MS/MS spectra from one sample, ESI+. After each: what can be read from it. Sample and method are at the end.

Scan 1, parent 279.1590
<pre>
(64.0148 | 4)
(149.0236 | 100) [C8H5O3+]
(214.1309 | 4)
(219.0592 | 7)
(260.1133 | 5)
</pre>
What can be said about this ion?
Ion C16H23O4+, likely [M+H]+ of C16H22O4; structure open. Likely class: Benzene and substituted derivatives. Confidence 0.84. RT = 1.4 min.
Ranked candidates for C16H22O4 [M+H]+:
34% Dibutyl phthalate, CCCCOC(=O)c1ccccc1C(=O)OCCCC
8% Diisobutyl phthalate, CC(C)COC(=O)c1ccccc1C(=O)OCC(C)C
5% Octyl hydrogen phthalate, CCCCCCCCOC(=O)c1ccccc1C(=O)O
53% not listed

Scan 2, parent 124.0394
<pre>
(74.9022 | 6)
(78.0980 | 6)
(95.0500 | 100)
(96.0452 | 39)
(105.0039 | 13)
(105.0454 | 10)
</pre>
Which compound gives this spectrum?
Composition C6H6NO2+; not identified further. Some main peaks are unassigned, so the spectrum may be mixed. RT = 1.4 min

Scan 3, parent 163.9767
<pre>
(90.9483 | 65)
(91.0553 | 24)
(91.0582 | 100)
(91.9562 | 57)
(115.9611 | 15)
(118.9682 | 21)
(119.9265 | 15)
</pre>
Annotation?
Likely inorganic or metal-containing ion. Confidence 0.80. RT = 1.6 min

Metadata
Mass spectrometer: Thermo Fusion
Run type: standard
Material: metabolite standards
Dataset: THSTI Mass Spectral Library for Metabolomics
Keywords: metabolomics, standards
Repository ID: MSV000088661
